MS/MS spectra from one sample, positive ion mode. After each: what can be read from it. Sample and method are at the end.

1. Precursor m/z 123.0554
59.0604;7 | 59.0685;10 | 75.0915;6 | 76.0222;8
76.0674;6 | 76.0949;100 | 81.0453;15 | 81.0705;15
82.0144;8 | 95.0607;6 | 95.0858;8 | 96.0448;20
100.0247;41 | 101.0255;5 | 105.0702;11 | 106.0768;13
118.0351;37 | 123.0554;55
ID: The ion is C6H7N2O+. This ion alone may not settle the call. The spectrum may be mixed. Retention time: 1215 s. Collision energy 30.

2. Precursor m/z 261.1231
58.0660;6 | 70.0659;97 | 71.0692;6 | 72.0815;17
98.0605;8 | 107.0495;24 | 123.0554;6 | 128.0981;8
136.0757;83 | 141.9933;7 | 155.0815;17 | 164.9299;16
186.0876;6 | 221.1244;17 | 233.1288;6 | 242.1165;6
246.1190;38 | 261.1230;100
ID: Tentatively cyclo(tyrosyl-prolyl), O=C1NC(Cc2ccc(O)cc2)C(=O)N2CCCC12 or a related isomer (C14H16N2O3, [M+H]+). Estimated probability 0.65. Retention time: 1214 s. Collision energy 30.
Assigned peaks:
- 58.0660: C3H8N+
- 70.0659: C4H8N+
- 72.0815: C4H10N+
- 98.0605: C5H8NO+
- 107.0495: C7H7O+
- 123.0554: C6H7N2O+
- 136.0757: C8H10NO+
- 155.0815: C7H11N2O2+
- 233.1288: C13H17N2O2+ (CO lost)
- 261.1230: C14H17N2O3+ (precursor)
Structure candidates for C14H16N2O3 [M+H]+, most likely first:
- 0.31 cyclo(tyrosyl-prolyl), O=C1NC(Cc2ccc(O)cc2)C(=O)N2CCCC12
- 0.69 none of these

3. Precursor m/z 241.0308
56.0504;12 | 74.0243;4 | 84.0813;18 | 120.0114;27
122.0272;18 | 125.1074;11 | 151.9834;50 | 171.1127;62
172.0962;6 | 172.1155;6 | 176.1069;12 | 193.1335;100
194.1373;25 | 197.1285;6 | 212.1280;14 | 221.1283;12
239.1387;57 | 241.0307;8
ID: The ion is C6H13N2O4S2+. Some main peaks are unassigned, so the spectrum may be mixed. Retention time: 1215 s. Collision energy 30.

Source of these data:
Source: Mus musculus gut microbiota
MS platform: Thermo Q Exactive Orbitrap
Method: HILIC positive mode
Treatment: 13C-inulin
Dose: 4 g/L
Time: 24 h
Material: culture medium of fecal microbiota
Sample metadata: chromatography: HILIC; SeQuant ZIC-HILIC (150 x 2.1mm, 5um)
Title: Analysis of metabolites in gut microbioal culture media and microbial cells
